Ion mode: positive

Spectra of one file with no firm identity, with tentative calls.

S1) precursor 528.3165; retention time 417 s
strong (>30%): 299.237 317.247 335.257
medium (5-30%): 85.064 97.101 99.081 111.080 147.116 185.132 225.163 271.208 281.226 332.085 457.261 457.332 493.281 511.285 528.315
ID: Ion formula probably C27H46NO9+.
Assigned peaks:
  528.315 C27H46NO9+ (precursor)
  335.257 C21H35O3+
  317.247 C21H33O2+
  299.237 C21H31O+
  281.226 C21H29+
  225.163 C17H21+
  185.132 C14H17+
  111.080 C7H11O+
  99.081 C6H11O+
  97.101 C7H13+
  85.064 C5H9O+

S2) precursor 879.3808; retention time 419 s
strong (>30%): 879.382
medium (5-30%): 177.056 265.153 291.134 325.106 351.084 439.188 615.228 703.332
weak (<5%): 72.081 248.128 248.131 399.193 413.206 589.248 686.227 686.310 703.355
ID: Ion C48H55N4O12+, likely [M+H]+ of C48H54N4O12; structure open.
Candidates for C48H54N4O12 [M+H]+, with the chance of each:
  0.12 COc1cc(C=CC(=O)NCCCCNC(=O)C=Cc2cc(OC)c3c(c2)C(C(=O)NCCCCNC(=O)C=Cc2ccc(O)c(OC)c2)C(c2ccc(O)c(OC)c2)O3)ccc1O (in silico)
  0.88 something else
Assigned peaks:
  879.382 C48H55N4O12+ (precursor)
  703.332 C38H47N4O9+
  686.310 C43H44NO7+
  686.227 C40H34N2O9+•
  615.228 C29H35N4O11+
  439.188 C27H25N3O3+•
  413.206 C23H29N2O5+
  399.193 C25H25N3O2+•
  325.106 C17H15N3O4+•
  291.134 C15H19N2O4+
  248.131 C17H16N2+•
  248.128 C14H18NO3+
  72.081 C4H10N+

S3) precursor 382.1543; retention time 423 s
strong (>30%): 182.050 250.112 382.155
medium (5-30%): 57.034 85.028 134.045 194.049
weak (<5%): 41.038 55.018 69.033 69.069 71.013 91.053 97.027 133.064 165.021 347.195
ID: [M+H]+ of C16H23N5O4S, probably CSc1nc(NCC=C(C)C)c2ncn(C3OC(CO)C(O)C3O)c2n1.
Candidates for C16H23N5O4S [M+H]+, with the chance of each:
  0.77 CSc1nc(NCC=C(C)C)c2ncn(C3OC(CO)C(O)C3O)c2n1
  0.23 something else
Assigned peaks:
  382.155 C16H24N5O4S+ (precursor)
  250.112 C11H16N5S+
  194.049 C7H8N5S+
  182.050 C6H8N5S+
  85.028 C4H5O2+
  57.034 C3H5O+

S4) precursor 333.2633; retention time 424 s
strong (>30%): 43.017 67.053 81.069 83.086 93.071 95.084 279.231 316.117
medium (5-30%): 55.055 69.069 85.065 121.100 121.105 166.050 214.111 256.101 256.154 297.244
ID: Ion formula probably C18H37O5+.
Candidates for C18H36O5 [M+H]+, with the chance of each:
  0.32 Isophloionolic acid, O=C(O)CCCCCCCC(O)C(O)CCCCCCCCO
  0.68 something else
Assigned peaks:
  279.231 C18H31O2+
  93.071 C7H9+
  85.065 C5H9O+
  83.086 C6H11+
  81.069 C6H9+
  69.069 C5H9+
  67.053 C5H7+
  55.055 C4H7+
  43.017 C2H3O+

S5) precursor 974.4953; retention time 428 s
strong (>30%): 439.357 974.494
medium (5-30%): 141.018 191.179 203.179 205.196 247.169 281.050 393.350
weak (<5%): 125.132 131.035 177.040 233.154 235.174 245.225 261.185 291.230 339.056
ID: Likely Betavulgaroside III, CC1(C)CCC2(C(=O)OC3OC(CO)C(O)C(O)C3O)CCC3(C)C(=CCC4C5(C)CCC(OC6OC(C(=O)O)C(O)C(OC(OCC(=O)O)C(O)C(=O)O)C6O)C(C)(C)C5CCC43C)C2C1 or a close isomer (C47H72O20, [M+NH4]+). Class: Prenol lipids.
Candidates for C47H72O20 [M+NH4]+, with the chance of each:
  0.19 Betavulgaroside III, CC1(C)CCC2(C(=O)OC3OC(CO)C(O)C(O)C3O)CCC3(C)C(=CCC4C5(C)CCC(OC6OC(C(=O)O)C(O)C(OC(OCC(=O)O)C(O)C(=O)O)C6O)C(C)(C)C5CCC43C)C2C1
  0.81 something else
Assigned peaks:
  974.494 C47H76NO20+ (precursor)
  439.357 C30H47O2+
  393.350 C29H45+
  281.050 C9H13O10+
  247.169 C16H23O2+
  205.196 C15H25+
  203.179 C15H23+
  191.179 C14H23+
  141.018 C6H5O4+
  131.035 C5H7O4+
  125.132 C9H17+

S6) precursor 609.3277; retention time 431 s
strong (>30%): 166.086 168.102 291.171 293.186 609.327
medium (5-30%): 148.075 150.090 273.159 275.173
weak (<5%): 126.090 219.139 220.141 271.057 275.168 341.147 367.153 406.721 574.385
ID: Ion C33H45N4O7+, likely [M+H]+ of C33H44N4O7; structure open. Class: Tetrapyrroles and derivatives.
Candidates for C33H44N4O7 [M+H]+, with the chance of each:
  0.10 CCC1=C(C)C(Cc2[nH]c(Cc3[nH]c(CC4NC(=O)C(C)=C4CCO)c(C)c3CCC(=O)O)c(CCC(=O)O)c2C)NC1=O
  0.90 something else
Assigned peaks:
  609.327 C33H45N4O7+ (precursor)
  293.186 C16H25N2O3+
  291.171 C16H23N2O3+
  273.159 C16H21N2O2+
  168.102 C9H14NO2+
  166.086 C9H12NO2+
  148.075 C9H10NO+

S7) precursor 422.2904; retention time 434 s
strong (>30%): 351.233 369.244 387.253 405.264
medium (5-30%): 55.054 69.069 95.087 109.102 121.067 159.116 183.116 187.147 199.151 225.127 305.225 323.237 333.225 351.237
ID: [M+NH4]+ of C24H36O5; a weak lead is 3a-7,12-diketo-cholanic-acid, CC(CCC(=O)O)C1CCC2C3C(=O)CC4CC(O)CCC4(C)C3CC(=O)C12C or something close to it.
Candidates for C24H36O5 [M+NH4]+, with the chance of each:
  0.42 3a-7,12-diketo-cholanic-acid, CC(CCC(=O)O)C1CCC2C3C(=O)CC4CC(O)CCC4(C)C3CC(=O)C12C
  0.58 something else
Assigned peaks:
  405.264 C24H37O5+
  387.253 C24H35O4+
  351.233 C24H31O2+
  323.237 C23H31O+
  225.127 C16H17O+
  183.116 C14H15+
  109.102 C8H13+
  69.069 C5H9+
  55.054 C4H7+

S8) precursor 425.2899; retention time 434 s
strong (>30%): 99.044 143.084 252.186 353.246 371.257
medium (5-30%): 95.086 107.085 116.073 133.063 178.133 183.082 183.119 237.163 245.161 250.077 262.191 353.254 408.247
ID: Ion C24H41O6+, likely [M+H]+ of C24H40O6; structure open.

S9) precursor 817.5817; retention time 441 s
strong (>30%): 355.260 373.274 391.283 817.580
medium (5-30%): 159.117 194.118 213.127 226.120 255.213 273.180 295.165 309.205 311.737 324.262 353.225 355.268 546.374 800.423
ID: Ion formula probably C48H81O10+.
Assigned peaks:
  817.580 C48H81O10+ (precursor)
  391.283 C24H39O4+
  373.274 C24H37O3+
  213.127 C15H17O+
  159.117 C12H15+

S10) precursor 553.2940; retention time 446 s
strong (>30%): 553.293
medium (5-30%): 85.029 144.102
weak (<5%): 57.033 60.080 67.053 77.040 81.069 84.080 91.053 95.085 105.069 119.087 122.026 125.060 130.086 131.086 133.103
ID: Fragments with one fitting formula: 144.102 C7H14NO2+, 85.029 C4H5O2+, 84.080 C5H10N+. Often a marker: 85.029 (the acylcarnitine marker); isomers are possible. No formula scored well. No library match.

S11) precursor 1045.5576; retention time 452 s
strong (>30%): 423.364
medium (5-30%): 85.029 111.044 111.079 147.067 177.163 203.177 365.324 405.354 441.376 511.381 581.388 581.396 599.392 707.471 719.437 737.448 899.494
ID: Composition C52H85O21+; not identified further.

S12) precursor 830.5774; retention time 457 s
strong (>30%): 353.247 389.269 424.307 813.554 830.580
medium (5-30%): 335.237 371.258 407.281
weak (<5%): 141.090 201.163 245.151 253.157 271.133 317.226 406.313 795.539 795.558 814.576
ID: [2M+NH4]+ of C24H38O5; best candidate, uncertain: 7-Ketodeoxycholic acid, CC(CCC(=O)O)C1CCC2C3C(=O)CC4CC(O)CCC4(C)C3CC(O)C12C. Another ion of the same compound would help confirm this.
Assigned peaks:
  830.580 C48H80NO10+ (precursor)
  424.307 C24H42NO5+
  389.269 C24H37O4+
  371.258 C24H35O3+
  353.247 C24H33O2+
  335.237 C24H31O+

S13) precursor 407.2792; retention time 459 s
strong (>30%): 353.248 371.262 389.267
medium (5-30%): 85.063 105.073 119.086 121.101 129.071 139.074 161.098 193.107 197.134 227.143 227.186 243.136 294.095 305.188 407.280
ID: Ion C24H39O5+, likely [M+H]+ of C24H38O5; structure open.

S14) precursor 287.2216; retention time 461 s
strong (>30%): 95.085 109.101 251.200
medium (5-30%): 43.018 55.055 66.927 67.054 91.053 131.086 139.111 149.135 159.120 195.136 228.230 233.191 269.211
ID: Ion C16H31O4+, likely [M+H]+ of C16H30O4; structure open.
Assigned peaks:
  269.211 C16H29O3+
  251.200 C16H27O2+
  139.111 C9H15O+
  131.086 C10H11+
  109.101 C8H13+
  95.085 C7H11+
  67.054 C5H7+
  43.018 C2H3O+

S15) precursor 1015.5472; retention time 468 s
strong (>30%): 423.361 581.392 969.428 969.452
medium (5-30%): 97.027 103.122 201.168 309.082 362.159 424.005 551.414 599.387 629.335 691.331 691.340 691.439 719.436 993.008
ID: Ion formula probably C51H83O20+.

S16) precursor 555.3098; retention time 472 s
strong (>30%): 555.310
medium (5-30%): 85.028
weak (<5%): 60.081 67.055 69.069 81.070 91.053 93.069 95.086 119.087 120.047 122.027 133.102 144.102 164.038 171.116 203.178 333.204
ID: Fragments with one fitting formula: 171.116 C13H15+, 144.102 C7H14NO2+, 95.086 C7H11+, 85.028 C4H5O2+, 81.070 C6H9+, 69.069 C5H9+, 67.055 C5H7+, 60.081 C3H10N+. Often a marker: 85.028 (the acylcarnitine marker); isomers are possible. No formula scored well. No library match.

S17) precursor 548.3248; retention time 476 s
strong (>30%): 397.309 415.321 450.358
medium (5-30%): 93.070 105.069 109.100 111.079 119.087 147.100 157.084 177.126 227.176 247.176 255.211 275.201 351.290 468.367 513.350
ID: Ion formula probably C27H50NO8S+.

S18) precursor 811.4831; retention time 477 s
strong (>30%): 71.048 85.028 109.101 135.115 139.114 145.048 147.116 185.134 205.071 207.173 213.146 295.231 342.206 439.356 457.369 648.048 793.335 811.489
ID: Fragments with one fitting formula: 147.116 C11H15+, 109.101 C8H13+, 85.028 C4H5O2+. No formula scored well. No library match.

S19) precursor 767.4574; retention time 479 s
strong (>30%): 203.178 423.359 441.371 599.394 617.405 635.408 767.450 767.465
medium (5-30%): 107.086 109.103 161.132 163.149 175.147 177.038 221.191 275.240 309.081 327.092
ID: Composition C41H67O13+; not identified further.

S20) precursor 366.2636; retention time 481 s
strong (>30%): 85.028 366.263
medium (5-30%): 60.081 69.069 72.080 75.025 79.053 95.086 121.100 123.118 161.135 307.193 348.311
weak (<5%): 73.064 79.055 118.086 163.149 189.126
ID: A weak lead: CAR 14:3, C21H35NO4, [M+H]+.
Assigned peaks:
  366.263 C21H36NO4+ (precursor)
  123.118 C9H15+
  121.100 C9H13+
  118.086 C5H12NO2+
  95.086 C7H11+
  85.028 C4H5O2+
  79.055 C6H7+
  73.064 C4H9O+
  72.080 C4H10N+
  69.069 C5H9+
  60.081 C3H10N+

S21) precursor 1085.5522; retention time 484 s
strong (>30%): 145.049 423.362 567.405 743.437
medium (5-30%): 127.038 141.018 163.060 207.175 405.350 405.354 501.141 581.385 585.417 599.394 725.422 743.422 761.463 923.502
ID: Ion C54H85O22+, likely [M+H]+ of C54H84O22; structure open.
Candidates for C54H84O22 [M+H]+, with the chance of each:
  0.39 CC1=C(O)C(=O)CC(OC2CC(C)(C)CC3C4=CCC5C6(C)CCC(OC7OC(C(=O)O)C(O)C(O)C7OC7OC(CO)C(O)C(O)C7OC7OC(CO)C(O)C(O)C7O)C(C)(CO)C6CCC5(C)C4(C)CCC23C)O1
  0.03 CC1=C(O)C(=O)CC(OC23CCC(C)(C)CC2C2=CCC4C5(C)CCC(OC6OC(C(=O)O)C(O)C(O)C6OC6OC(CO)C(O)C(O)C6OC6OC(CO)C(O)C(O)C6O)C(C)(CO)C5CCC4(C)C2(C)CC3C)O1
  0.58 something else
Assigned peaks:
  923.502 C48H75O17+
  743.437 C42H63O11+
  743.422 C38H63O14+
  599.394 C36H55O7+
  423.362 C30H47O+
  207.175 C14H23O+
  163.060 C6H11O5+
  145.049 C6H9O4+
  141.018 C6H5O4+

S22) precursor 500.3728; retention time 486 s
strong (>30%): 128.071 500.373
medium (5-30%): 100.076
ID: Formula candidates: C31H50NO4+ (86% of fragment height). Assuming C31H50NO4+: fragment formulas: 128.071 C6H10NO2+, 100.076 C5H10NO+. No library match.

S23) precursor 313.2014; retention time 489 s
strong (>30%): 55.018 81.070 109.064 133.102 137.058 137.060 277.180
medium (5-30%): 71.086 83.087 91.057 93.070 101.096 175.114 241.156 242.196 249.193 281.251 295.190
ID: Ion formula probably C17H29O5+.
Assigned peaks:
  295.190 C17H27O4+
  277.180 C17H25O3+
  137.060 C8H9O2+
  133.102 C10H13+
  109.064 C7H9O+
  101.096 C6H13O+
  93.070 C7H9+
  81.070 C6H9+
  71.086 C5H11+
  55.018 C3H3O+

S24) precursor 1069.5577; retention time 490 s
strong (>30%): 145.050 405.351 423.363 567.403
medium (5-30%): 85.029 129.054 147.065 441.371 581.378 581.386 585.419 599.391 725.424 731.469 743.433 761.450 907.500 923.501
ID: [M+H]+ of C54H84O21; a weak lead is Soyasaponin bg, CC1=C(O)C(=O)CC(OC2CC(C)(C)CC3C4=CCC5C6(C)CCC(OC7OC(C(=O)O)C(O)C(O)C7OC7OC(CO)C(O)C(O)C7OC7OC(C)C(O)C(O)C7O)C(C)(CO)C6CCC5(C)C4(C)CCC23C)O1 or something close to it.
Candidates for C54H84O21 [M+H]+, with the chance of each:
  0.58 Soyasaponin bg, CC1=C(O)C(=O)CC(OC2CC(C)(C)CC3C4=CCC5C6(C)CCC(OC7OC(C(=O)O)C(O)C(O)C7OC7OC(CO)C(O)C(O)C7OC7OC(C)C(O)C(O)C7O)C(C)(CO)C6CCC5(C)C4(C)CCC23C)O1
  0.42 something else
Assigned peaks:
  923.501 C48H75O17+
  725.424 C42H61O10+
  423.363 C30H47O+
  405.351 C30H45+
  147.065 C6H11O4+
  145.050 C6H9O4+
  129.054 C6H9O3+
  85.029 C4H5O2+

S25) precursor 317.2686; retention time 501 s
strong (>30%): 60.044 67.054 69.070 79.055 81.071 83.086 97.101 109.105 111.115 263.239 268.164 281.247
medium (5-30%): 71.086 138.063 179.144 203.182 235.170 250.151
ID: [M+H]+ of C18H36O4; a weak lead is 9,10-Dihydroxystearic acid, CCCCCCCCC(O)C(O)CCCCCCCC(=O)O or something close to it.
